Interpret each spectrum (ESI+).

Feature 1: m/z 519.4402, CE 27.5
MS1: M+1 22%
{57.0703, 61} (C4H9+)
{67.0546, 48} (C5H7+)
{69.0702, 17} (C5H9+)
{71.0859, 31} (C5H11+)
{81.0702, 71} (C6H9+)
{83.0858, 31} (C6H11+)
{85.1014, 31} (C6H13+)
{91.9519, 35}
{95.0859, 100} (C7H11+)
{97.1016, 23} (C7H13+)
{109.1017, 58} (C8H13+)
{123.1172, 30} (C9H15+)
{183.1747, 26} (C12H23O+)
{519.4415, 57} (C33H59O4+ precursor)
What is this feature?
Best ion formula, uncertain: C33H59O4+. It comes off at 1124 s.

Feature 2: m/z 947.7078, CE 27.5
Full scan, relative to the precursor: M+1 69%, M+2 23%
{67.0547, 5} (C5H7+)
{81.0701, 7} (C6H9+)
{91.0548, 5} (C7H7+)
{91.9534, 6}
{93.0704, 5} (C7H9+)
{95.0859, 6} (C7H11+)
{107.0863, 5} (C8H11+)
{337.2740, 8}
{619.4730, 8}
{643.4725, 20}
{645.4877, 18}
{667.4720, 16}
{669.4864, 11}
{947.7128, 100} (C61H96NaO6+ precursor)
Best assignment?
Best ion formula, uncertain: C61H96NaO6+. It comes off at 1132 s.

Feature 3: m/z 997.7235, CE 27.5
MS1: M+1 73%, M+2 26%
{79.0547, 6} (C6H7+)
{81.0700, 9} (C6H9+)
{91.0546, 8} (C7H7+)
{91.9501, 7}
{93.0703, 10} (C7H9+)
{95.0858, 9} (C7H11+)
{110.8596, 6}
{119.0862, 7} (C9H11+)
{351.2296, 18} (C22H32NaO2+)
{647.5071, 19}
{669.4879, 63}
{693.4866, 12}
{717.4883, 14}
{997.7278, 100} (C65H98NaO6+ precursor)
Best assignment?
Best ion formula, uncertain: C65H98NaO6+. It comes off at 1132 s.

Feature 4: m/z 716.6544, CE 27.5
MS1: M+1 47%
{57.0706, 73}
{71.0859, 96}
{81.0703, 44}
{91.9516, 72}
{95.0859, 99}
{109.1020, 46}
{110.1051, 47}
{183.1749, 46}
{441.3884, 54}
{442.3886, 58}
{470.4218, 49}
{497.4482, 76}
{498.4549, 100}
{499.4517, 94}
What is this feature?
Ranked ion formulas (unconfirmed): C46H86NO4+, score 0.66. If right, neutral C46H82O4, [M+NH4]+. Under C46H86NO4+: fragment formulas: 499.4517 C34H59O2+, 498.4549 C30H60NO4+, 470.4218 C28H56NO4+, 442.3886 C26H52NO4+, 183.1749 C12H23O+, 109.1020 C8H13+, 95.0859 C7H11+, 81.0703 C6H9+, 71.0859 C5H11+, 57.0706 C4H9+. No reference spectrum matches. It comes off at 1121 s.

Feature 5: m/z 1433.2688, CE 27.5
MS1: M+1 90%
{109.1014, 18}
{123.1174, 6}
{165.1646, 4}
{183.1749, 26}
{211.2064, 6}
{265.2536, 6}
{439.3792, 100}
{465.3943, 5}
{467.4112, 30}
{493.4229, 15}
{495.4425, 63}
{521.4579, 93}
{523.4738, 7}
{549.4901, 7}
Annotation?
Low-mass fragments fit 123.1174 C9H15+, 109.1014 C8H13+. No formula scored well. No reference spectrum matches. It comes off at 1125 s.

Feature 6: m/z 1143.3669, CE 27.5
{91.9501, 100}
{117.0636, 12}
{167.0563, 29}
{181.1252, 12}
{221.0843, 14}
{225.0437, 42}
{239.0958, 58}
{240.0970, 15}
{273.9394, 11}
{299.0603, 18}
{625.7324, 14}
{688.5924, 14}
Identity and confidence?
Likely siloxane background ion. (p = 0.95). It comes off at 1129 s.

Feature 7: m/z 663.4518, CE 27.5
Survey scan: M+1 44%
{55.0292, 6}
{61.8957, 7}
{67.8903, 6}
{91.9510, 40}
{358.9593, 8}
{439.2038, 22} (C26H32O4P+)
{448.3317, 7}
{495.2679, 100} (C30H40O4P+ (C12H24 lost))
{551.3284, 45} (C34H48O4P+ (C8H16 lost))
{607.3901, 9} (C38H56O4P+ (C4H8 lost))
Annotation?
[M+H]+ of C42H63O4P; probably Tris(2,4-di-tert-butylphenyl)phosphate, CC(C)(C)c1ccc(OP(=O)(Oc2ccc(C(C)(C)C)cc2C(C)(C)C)Oc2ccc(C(C)(C)C)cc2C(C)(C)C)c(C(C)(C)C)c1 or a near isomer. (p = 0.85). It comes off at 1130 s.
Possible structures for C42H63O4P [M+H]+ (probability): Tris(2,4-di-tert-butylphenyl)phosphate, CC(C)(C)c1ccc(OP(=O)(Oc2ccc(C(C)(C)C)cc2C(C)(C)C)Oc2ccc(C(C)(C)C)cc2C(C)(C)C)c(C(C)(C)C)c1 (0.38) | tris(3,5-ditert-butylphenyl) phosphate, CC(C)(C)c1cc(OP(=O)(Oc2cc(C(C)(C)C)cc(C(C)(C)C)c2)Oc2cc(C(C)(C)C)cc(C(C)(C)C)c2)cc(C(C)(C)C)c1 (0.04) | something else (0.58)

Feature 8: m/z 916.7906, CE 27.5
{67.0545, 65} (C5H7+)
{81.0702, 100} (C6H9+)
{83.0859, 33} (C6H11+)
{91.0545, 53} (C7H7+)
{91.9531, 56}
{93.0701, 59} (C7H9+)
{95.0858, 95} (C7H11+)
{105.0703, 34} (C8H9+)
{107.0859, 33} (C8H11+)
{109.1018, 34} (C8H13+)
{119.0859, 39} (C9H11+)
{121.1015, 66} (C9H13+)
{131.0860, 41} (C10H11+)
{135.1172, 55} (C10H15+)
Best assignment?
Best ion formula, uncertain: C57H106NO7+. (p = 0.74) The spectrum may be mixed. It comes off at 1129 s.

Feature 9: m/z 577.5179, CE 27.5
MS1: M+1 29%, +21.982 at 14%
{57.0705, 57} (C4H9+)
{67.0546, 19} (C5H7+)
{69.0704, 19} (C5H9+)
{71.0861, 40} (C5H11+)
{81.0705, 49} (C6H9+)
{83.0858, 32} (C6H11+)
{85.1017, 32} (C6H13+)
{91.9504, 100}
{93.0372, 32}
{95.0861, 55} (C7H11+)
{97.1018, 29} (C7H13+)
{109.1020, 49} (C8H13+)
{121.1017, 22} (C9H13+)
{577.5172, 42} (C37H69O4+ precursor)
Which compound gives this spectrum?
Best ion formula, uncertain: C37H69O4+. (p = 0.82). It comes off at 1127 s.

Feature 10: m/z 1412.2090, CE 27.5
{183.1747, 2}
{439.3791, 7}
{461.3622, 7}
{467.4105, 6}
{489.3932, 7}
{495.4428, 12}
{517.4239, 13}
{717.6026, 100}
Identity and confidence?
Best ion formula, uncertain: C86H164NaO12+. Some main peaks are unassigned, so the spectrum may be mixed. It comes off at 1123 s.

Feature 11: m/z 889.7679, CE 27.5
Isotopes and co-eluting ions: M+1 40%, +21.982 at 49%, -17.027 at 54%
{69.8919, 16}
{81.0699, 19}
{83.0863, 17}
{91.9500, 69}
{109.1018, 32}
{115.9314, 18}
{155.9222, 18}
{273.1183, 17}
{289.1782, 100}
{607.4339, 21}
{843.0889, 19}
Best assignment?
Best ion formula, uncertain: C55H102NO7+. What was isolated is the M+1 isotope of that ion. It comes off at 1127 s.

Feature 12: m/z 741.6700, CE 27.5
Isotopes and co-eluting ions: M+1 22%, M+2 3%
{57.0704, 50} (C4H9+)
{71.0857, 40} (C5H11+)
{81.0701, 35} (C6H9+)
{83.0857, 39} (C6H11+)
{95.0859, 69} (C7H11+)
{109.1016, 53} (C8H13+)
{183.1750, 44} (C12H23O+)
{184.1786, 36}
{440.3826, 52}
{441.3863, 68}
{442.3894, 40} (C26H52NO4+)
{522.4596, 45}
{523.4653, 100}
{524.4679, 94} (C32H62NO4+)
What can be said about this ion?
Best ion formula, uncertain: C44H89N2O6+. Another ion of the same compound would help confirm this. (p = 0.59). It comes off at 1124 s.

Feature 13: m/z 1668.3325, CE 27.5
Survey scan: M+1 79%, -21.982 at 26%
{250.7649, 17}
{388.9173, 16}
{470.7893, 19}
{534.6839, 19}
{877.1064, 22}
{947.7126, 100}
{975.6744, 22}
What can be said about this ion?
Composition C106H180NaO12+; not identified further. Another ion of the same compound would help confirm this. Some main peaks are unassigned, so the spectrum may be mixed. It comes off at 1129 s.

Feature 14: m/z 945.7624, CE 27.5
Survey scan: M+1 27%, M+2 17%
{67.0545, 56} (C5H7+)
{79.0543, 52} (C6H7+)
{81.0700, 77} (C6H9+)
{82.0733, 36}
{91.0546, 41} (C7H7+)
{91.9509, 100}
{93.0701, 62} (C7H9+)
{94.9139, 30}
{95.0858, 83} (C7H11+)
{117.0700, 41} (C9H9+)
{119.0861, 45} (C9H11+)
{121.1017, 42} (C9H13+)
{134.1048, 30}
{711.7431, 33} (C50H95O+)
Best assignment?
Best ion formula, uncertain: C60H101N2O6+. Another ion of the same compound would help confirm this. (p = 0.54). It comes off at 1127 s.

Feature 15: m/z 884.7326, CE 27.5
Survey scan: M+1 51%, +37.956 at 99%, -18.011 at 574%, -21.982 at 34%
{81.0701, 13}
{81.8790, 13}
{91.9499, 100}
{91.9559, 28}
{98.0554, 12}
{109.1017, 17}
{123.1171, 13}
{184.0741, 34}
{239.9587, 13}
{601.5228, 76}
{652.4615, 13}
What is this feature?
Low-mass fragments fit 123.1171 C9H15+, 109.1017 C8H13+, 81.0701 C6H9+. No formula scored well. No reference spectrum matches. It comes off at 1129 s.

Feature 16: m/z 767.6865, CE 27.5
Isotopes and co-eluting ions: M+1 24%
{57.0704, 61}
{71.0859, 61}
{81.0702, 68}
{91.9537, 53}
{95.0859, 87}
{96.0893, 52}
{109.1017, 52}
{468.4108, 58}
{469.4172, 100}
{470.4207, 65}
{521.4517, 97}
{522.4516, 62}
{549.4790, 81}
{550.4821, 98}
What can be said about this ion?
Low-mass fragments fit 109.1017 C8H13+, 95.0859 C7H11+, 81.0702 C6H9+, 71.0859 C5H11+, 57.0704 C4H9+. No formula scored well. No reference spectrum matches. It comes off at 1126 s.

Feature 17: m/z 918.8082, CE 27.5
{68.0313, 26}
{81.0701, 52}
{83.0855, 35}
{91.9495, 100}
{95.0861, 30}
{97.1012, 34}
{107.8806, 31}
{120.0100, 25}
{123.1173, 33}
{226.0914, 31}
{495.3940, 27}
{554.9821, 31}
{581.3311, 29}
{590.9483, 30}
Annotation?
Best ion formula, uncertain: C57H108NO7+. A better scan would help confirm this. Some main peaks are unassigned, so the spectrum may be mixed. The spectrum may be mixed. It comes off at 1130 s.

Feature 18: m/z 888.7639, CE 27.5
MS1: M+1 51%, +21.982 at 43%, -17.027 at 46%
{81.0701, 36} (C6H9+)
{85.1015, 21} (C6H13+)
{91.9521, 100}
{95.0858, 46} (C7H11+)
{121.1014, 27} (C9H13+)
{123.1173, 18} (C9H15+)
{133.1013, 21} (C10H13+)
{136.9619, 18}
{232.0267, 22}
{311.1881, 20} (C17H27O5+)
{319.2172, 21} (C19H29NO3+•)
{427.9213, 22}
Annotation?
Composition C55H102NO7+; not identified further. A better scan would help confirm this. (p = 0.91). It comes off at 1127 s.

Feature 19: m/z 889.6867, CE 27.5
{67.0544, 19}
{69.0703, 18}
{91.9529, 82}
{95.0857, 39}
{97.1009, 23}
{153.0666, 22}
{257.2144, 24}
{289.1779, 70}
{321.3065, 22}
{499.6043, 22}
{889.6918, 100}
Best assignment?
Low-mass fragments fit 97.1009 C7H13+, 95.0857 C7H11+, 69.0703 C5H9+, 67.0544 C5H7+. No formula scored well. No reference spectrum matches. The spectrum may be mixed. It comes off at 1130 s.

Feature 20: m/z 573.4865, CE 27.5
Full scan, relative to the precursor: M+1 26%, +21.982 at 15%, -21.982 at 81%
{67.0546, 47} (C5H7+)
{81.0701, 56} (C6H9+)
{83.0856, 23} (C6H11+)
{91.9501, 100}
{95.0858, 43} (C7H11+)
{97.1017, 18} (C7H13+)
{121.1014, 22} (C9H13+)
{203.1121, 21}
{298.8027, 22}
{473.9560, 23}
{573.4814, 25} (C35H66NaO4+ precursor)
Annotation?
Best ion formula, uncertain: C35H66NaO4+. Class: Glycerolipids. Another ion of the same compound would help confirm this. (p = 0.89). It comes off at 1129 s.

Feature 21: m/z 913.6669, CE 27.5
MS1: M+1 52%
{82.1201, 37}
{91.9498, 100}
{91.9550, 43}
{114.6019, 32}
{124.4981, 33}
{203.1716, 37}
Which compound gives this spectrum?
Composition C57H94KO6+; not identified further. Another ion of the same compound would help confirm this. Some main peaks are unassigned, so the spectrum may be mixed. It comes off at 1130 s.

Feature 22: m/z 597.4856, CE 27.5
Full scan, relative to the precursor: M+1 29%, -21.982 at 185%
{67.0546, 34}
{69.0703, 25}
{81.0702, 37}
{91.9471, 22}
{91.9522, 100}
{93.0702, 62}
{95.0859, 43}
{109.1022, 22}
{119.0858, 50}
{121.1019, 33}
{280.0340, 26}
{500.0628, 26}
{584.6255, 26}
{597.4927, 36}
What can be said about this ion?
Low-mass fragments fit 121.1019 C9H13+, 119.0858 C9H11+, 109.1022 C8H13+, 95.0859 C7H11+, 93.0702 C7H9+, 81.0702 C6H9+, 69.0703 C5H9+, 67.0546 C5H7+. No formula scored well. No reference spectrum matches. It comes off at 1130 s.

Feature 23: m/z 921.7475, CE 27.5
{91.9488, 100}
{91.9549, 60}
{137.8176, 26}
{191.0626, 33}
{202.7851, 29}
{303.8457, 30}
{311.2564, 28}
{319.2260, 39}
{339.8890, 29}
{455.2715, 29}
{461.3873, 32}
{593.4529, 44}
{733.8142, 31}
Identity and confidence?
Best ion formula, uncertain: C57H100NaO7+. What was isolated is the M+2 isotope of that ion. The spectrum may be mixed. It comes off at 1130 s.

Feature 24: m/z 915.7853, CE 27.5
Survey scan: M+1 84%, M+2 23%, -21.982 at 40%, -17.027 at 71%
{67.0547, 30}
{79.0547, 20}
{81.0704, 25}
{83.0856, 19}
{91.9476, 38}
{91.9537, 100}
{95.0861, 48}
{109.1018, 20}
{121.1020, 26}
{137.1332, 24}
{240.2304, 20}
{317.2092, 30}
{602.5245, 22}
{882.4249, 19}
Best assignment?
Composition C57H104NO7+; not identified further. What was isolated is the M+1 isotope of that ion. It comes off at 1124 s.

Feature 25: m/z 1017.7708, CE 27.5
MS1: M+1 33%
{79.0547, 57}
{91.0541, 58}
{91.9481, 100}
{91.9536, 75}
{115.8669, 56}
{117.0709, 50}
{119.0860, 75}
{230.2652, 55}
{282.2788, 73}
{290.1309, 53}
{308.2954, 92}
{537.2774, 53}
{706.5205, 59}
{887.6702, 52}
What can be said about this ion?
Composition C67H102NO6+; not identified further. What was isolated is the M+1 isotope of that ion. (p = 0.95). It comes off at 1122 s.

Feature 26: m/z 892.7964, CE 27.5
{67.0546, 46} (C5H7+)
{81.0701, 78} (C6H9+)
{93.0704, 48} (C7H9+)
{95.0858, 73} (C7H11+)
{107.0858, 35} (C8H11+)
{109.1017, 51} (C8H13+)
{119.0859, 27} (C9H11+)
{121.1015, 56} (C9H13+)
{133.1018, 25} (C10H13+)
{135.1172, 37} (C10H15+)
{149.1328, 29} (C11H17+)
{261.2222, 34} (C18H29O+)
{595.4760, 48}
{597.4894, 100}
Annotation?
Best ion formula, uncertain: C55H106NO7+. (p = 0.56) The spectrum may be mixed. It comes off at 1122 s.

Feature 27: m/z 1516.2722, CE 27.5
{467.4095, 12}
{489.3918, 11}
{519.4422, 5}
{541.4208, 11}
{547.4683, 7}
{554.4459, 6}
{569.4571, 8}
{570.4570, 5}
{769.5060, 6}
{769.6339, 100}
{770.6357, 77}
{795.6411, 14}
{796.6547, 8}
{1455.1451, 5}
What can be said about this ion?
Composition C94H172NaO12+; not identified further. Another ion of the same compound would help confirm this. Some main peaks are unassigned, so the spectrum may be mixed. It comes off at 1129 s.

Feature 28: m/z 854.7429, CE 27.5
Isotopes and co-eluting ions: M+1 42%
{62.0467, 25}
{81.0702, 41} (C6H9+)
{91.9539, 100}
{95.0860, 52} (C7H11+)
{97.1025, 26} (C7H13+)
{109.1014, 50} (C8H13+)
{183.1749, 65} (C12H23O+)
{214.7711, 30}
{225.2111, 30}
{330.1891, 32}
{439.3798, 76} (C27H51O4+)
{618.1013, 35}
{637.5409, 81} (C39H73O6+)
What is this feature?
Best ion formula, uncertain: C51H100NO8+. (p = 0.74). It comes off at 1122 s.

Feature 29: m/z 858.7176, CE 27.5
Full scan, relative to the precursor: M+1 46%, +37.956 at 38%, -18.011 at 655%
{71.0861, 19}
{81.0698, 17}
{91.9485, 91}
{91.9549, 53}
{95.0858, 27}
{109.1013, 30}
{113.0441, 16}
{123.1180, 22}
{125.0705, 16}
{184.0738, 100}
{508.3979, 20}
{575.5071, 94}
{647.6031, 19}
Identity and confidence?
Low-mass fragments fit 123.1180 C9H15+, 109.1013 C8H13+, 95.0858 C7H11+, 81.0698 C6H9+, 71.0861 C5H11+. No formula scored well. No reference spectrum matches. It comes off at 1127 s.

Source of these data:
Instrument: Thermo Q Exactive Orbitrap
Study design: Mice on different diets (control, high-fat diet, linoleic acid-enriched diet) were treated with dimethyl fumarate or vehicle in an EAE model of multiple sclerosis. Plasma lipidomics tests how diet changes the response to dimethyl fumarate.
Run type: pooled QC
Sample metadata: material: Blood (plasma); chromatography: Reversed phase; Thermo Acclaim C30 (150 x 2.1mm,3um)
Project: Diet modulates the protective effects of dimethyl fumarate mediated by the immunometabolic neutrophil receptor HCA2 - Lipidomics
